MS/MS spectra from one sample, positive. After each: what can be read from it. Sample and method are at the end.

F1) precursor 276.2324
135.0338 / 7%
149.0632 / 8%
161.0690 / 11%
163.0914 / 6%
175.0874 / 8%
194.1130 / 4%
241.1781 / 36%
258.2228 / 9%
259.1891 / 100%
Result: Composition C18H30NO+; not identified further. A better scan would help confirm this. Some main peaks are unassigned, so the spectrum may be mixed. Retention time: 8.5 min.

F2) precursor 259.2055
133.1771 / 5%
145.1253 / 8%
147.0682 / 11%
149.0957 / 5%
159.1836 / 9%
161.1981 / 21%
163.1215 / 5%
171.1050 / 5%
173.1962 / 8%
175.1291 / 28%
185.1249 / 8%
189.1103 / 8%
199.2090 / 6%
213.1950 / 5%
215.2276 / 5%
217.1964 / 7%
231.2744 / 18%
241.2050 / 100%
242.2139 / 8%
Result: Ion formula probably C18H27O+. This ion alone may not settle the call. Some main peaks are unassigned, so the spectrum may be mixed. Retention time: 9.4 min.

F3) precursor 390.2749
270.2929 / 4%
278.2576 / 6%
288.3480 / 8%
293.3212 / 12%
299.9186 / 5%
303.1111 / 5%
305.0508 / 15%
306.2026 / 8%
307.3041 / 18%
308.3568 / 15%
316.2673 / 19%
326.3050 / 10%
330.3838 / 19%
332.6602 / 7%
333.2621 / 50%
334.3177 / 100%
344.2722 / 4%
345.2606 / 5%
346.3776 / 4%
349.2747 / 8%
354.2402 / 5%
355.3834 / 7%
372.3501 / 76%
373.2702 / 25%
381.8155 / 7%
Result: Ion formula probably C22H36N3O3+. This ion alone may not settle the call. Retention time: 9.3 min.

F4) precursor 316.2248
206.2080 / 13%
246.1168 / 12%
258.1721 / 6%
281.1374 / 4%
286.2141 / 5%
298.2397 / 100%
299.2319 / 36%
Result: Ion formula probably C18H31NNaO2+. This ion alone may not settle the call. Retention time: 8.6 min.

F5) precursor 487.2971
319.1094 / 19% [C17H20O4P+]
375.1721 / 100% [C21H28O4P+]
431.2345 / 15% [C25H36O4P+]
Result: [M+H]+ of C29H43O4P; best candidate, uncertain: CC(C)(C)c1cc2c(c(C(C)(C)C)c1)OP(=O)(O)Oc1c(cc(C(C)(C)C)cc1C(C)(C)C)C2. Likely class: Organic phosphoric acids and derivatives. Estimated probability 0.53. Retention time: 8.9 min.
Candidates for C29H43O4P [M+H]+, with the chance of each: CC(C)(C)c1cc2c(c(C(C)(C)C)c1)OP(=O)(O)Oc1c(cc(C(C)(C)C)cc1C(C)(C)C)C2: 0.53 | CC(C)(C)c1ccc2c(C(C)(C)C)c1Cc1c(C(C)(C)C)ccc(c1C(C)(C)C)OP(=O)(O)O2: 0.04 | COP1(=O)Oc2c(cc(C(C)(C)C)cc2C(C)(C)C)-c2cc(C(C)(C)C)cc(C(C)(C)C)c2O1: 0.04 | CC(C)(C)c1cc2c(c(C(C)(C)C)c1)Cc1c(cc(C(C)(C)C)cc1C(C)(C)C)OP(=O)(O)O2: 0.04 | not listed: 0.35

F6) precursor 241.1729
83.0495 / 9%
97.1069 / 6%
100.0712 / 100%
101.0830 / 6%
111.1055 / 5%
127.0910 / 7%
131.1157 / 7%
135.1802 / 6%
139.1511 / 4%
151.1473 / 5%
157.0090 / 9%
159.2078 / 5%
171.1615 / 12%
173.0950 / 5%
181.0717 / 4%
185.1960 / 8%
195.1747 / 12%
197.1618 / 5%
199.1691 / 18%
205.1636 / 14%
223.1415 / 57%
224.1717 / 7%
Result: Composition C13H25N2S+; not identified further. A better scan would help confirm this. Some main peaks are unassigned, so the spectrum may be mixed. Retention time: 9.4 min.

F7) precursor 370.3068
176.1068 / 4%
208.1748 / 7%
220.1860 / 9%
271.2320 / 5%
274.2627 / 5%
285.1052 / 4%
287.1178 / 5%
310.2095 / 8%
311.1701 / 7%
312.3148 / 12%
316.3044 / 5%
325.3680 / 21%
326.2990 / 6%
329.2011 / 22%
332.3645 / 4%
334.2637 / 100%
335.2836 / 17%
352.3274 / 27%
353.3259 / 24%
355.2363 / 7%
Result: Ion formula probably C20H40N3O3+. A better scan would help confirm this. Retention time: 8.6 min.

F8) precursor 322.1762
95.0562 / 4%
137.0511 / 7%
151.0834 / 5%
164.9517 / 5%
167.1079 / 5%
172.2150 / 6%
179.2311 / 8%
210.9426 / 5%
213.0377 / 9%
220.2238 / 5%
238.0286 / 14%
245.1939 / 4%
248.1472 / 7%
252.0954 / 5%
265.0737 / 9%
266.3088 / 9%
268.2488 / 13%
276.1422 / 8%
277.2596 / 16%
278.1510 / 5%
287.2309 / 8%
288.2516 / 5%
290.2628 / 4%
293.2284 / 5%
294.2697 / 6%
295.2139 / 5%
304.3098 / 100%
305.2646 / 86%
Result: Ion formula probably C16H24N3O4+. A better scan would help confirm this. Some main peaks are unassigned, so the spectrum may be mixed. Retention time: 8.5 min.

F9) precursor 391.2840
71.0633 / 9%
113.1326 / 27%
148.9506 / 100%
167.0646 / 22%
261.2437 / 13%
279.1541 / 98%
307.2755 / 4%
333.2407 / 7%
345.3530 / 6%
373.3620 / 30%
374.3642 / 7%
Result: Ion formula probably C24H39O4+. Some main peaks are unassigned, so the spectrum may be mixed. Retention time: 8.8 min.

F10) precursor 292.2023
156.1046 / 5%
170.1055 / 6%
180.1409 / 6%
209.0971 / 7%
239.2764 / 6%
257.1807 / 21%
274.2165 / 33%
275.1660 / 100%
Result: Composition C16H26N3O2+; not identified further. A better scan would help confirm this. Some main peaks are unassigned, so the spectrum may be mixed. Retention time: 8.4 min.

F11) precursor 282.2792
95.0853 / 8% [C7H11+]
97.0647 / 3% [C6H9O+]
97.1010 / 12% [C7H13+]
100.0755 / 6% [C5H10NO+]
109.1011 / 7% [C8H13+]
111.0803 / 4% [C7H11O+]
111.1168 / 10% [C8H15+]
114.0913 / 9% [C6H12NO+]
121.1012 / 7% [C9H13+]
123.1168 / 4% [C9H15+]
125.0962 / 5% [C8H13O+]
128.1070 / 8% [C7H14NO+]
135.1170 / 11% [C10H15+]
137.1326 / 3% [C10H17+]
139.1118 / 4% [C9H15O+]
142.1228 / 5% [C8H16NO+]
149.1326 / 10% [C11H17+]
153.1275 / 4% [C10H17O+]
156.1384 / 5% [C9H18NO+]
163.1483 / 7%
170.1541 / 4% [C10H20NO+]
177.1639 / 5%
184.1699 / 4% [C11H22NO+]
191.1795 / 4%
198.1854 / 4% [C12H24NO+]
247.2424 / 34% [C18H31+]
265.2527 / 30% [C18H33O+]
282.2794 / 100% [precursor]
Result: A weak lead: FA 18:1 amide, C18H35NO, [M+H]+. Estimated probability 0.61. Retention time: 8.6 min.

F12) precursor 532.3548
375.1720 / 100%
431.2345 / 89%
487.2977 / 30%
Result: Precursor loses C2H7N to 487.2977. Formula candidates: C31H51NO4P+ (88% of fragment height). If right, neutral C31H50NO4P, [M+H]+. If C31H51NO4P+: fragment formulas: 487.2977 C29H44O4P+, 431.2345 C25H36O4P+, 375.1720 C21H28O4P+. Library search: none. Retention time: 9.2 min.

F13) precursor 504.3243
319.1100 / 7% [C17H20O4P+]
375.1723 / 100% [C21H28O4P+]
431.2348 / 67% [C25H36O4P+]
487.2973 / 19% [C29H44O4P+]
Result: Ion formula probably C29H47NO4P+. Estimated probability 0.59. Retention time: 8.4 min.
Candidates for C29H43O4P [M+NH4]+, with the chance of each: CC(C)(C)c1cc2c(c(C(C)(C)C)c1)OP(=O)(O)Oc1c(cc(C(C)(C)C)cc1C(C)(C)C)C2: 0.47 | not listed: 0.53

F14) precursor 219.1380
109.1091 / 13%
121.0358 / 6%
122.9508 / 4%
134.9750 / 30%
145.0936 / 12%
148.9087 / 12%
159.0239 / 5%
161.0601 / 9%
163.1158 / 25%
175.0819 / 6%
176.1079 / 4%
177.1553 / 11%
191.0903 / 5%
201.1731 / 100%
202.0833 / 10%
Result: Composition C14H19O2+; not identified further. A better scan would help confirm this. Some main peaks are unassigned, so the spectrum may be mixed. Retention time: 9.3 min.

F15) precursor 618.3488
101.0595 / 7% [C5H9O2+]
111.0440 / 27% [C6H7O2+]
129.0547 / 33% [C6H9O3+]
147.0653 / 5% [C6H11O4+]
183.1017 / 32% [C10H15O3+]
201.1124 / 100% [C10H17O4+]
255.1594 / 17% [C14H23O4+]
311.1492 / 7% [C16H23O6+]
329.1597 / 13% [C16H25O7+]
383.2066 / 5% [C20H31O7+]
401.2173 / 20% [C20H33O8+]
Result: [M+NH4]+ of C30H48O12; best candidate, uncertain: (AA-BD)3 cyclic, O=C1CCCCC(=O)OCCCCOC(=O)CCCCC(=O)OCCCCOC(=O)CCCCC(=O)OCCCCO1. Likely class: Carboxylic acids and derivatives. Estimated probability 0.67. Retention time: 8.9 min.
Candidates for C30H48O12 [M+NH4]+, with the chance of each: (AA-BD)3 cyclic, O=C1CCCCC(=O)OCCCCOC(=O)CCCCC(=O)OCCCCOC(=O)CCCCC(=O)OCCCCO1: 0.67 | not listed: 0.33

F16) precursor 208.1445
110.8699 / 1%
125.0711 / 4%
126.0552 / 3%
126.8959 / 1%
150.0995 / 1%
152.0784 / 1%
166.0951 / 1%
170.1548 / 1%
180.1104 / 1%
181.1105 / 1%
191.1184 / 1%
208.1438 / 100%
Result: Composition C11H18N3O+; not identified further. A better scan would help confirm this. Retention time: 8.1 min.

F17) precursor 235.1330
95.0853 / 26% [C7H11+]
107.0853 / 6% [C8H11+]
109.1013 / 18% [C8H13+]
113.0597 / 12% [C6H9O2+]
119.0857 / 6% [C9H11+]
121.1013 / 16% [C9H13+]
123.1168 / 14% [C9H15+]
128.9536 / 42%
133.1013 / 16% [C10H13+]
135.0807 / 8% [C9H11O+]
135.1171 / 17% [C10H15+]
137.1328 / 12% [C10H17+]
147.1171 / 13% [C11H15+]
149.0599 / 16% [C9H9O2+]
149.1327 / 7% [C11H17+]
151.1479 / 6% [C11H19+]
161.1327 / 13% [C12H17+]
175.1124 / 6% [C12H15O+]
175.1483 / 11%
179.0704 / 17% [C10H11O3+]
179.1069 / 23% [C11H15O2+]
189.1275 / 40% [C13H17O+]
189.1641 / 6%
193.0205 / 9%
217.1226 / 57% [C14H17O2+]
217.1561 / 7%
217.1953 / 89%
235.1325 / 100% [precursor]
Result: Ion C14H19O3+, likely [M+H]+ of C14H18O3; structure open. Estimated probability 0.88. Retention time: 8.7 min.

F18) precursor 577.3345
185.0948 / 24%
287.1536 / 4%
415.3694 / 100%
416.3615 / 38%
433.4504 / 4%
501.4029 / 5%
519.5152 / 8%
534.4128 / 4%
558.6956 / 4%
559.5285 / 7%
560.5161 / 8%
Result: Composition C30H50NaO9+; not identified further. A better scan would help confirm this. Retention time: 8.7 min.

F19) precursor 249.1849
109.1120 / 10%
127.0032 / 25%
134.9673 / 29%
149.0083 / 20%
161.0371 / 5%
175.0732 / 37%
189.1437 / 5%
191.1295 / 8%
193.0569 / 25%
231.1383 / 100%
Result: Composition C16H25O2+; not identified further. A better scan would help confirm this. Some main peaks are unassigned, so the spectrum may be mixed. Retention time: 8.7 min.

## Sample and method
Source: Homo sapiens
Instrument: LTQ Orbitrap Velos
This injection: treatment: MERS-CoV delta4b mutant infection; material: Calu-3 2B4 cells; method: lipidomics, positive mode; time: 7 hours
Data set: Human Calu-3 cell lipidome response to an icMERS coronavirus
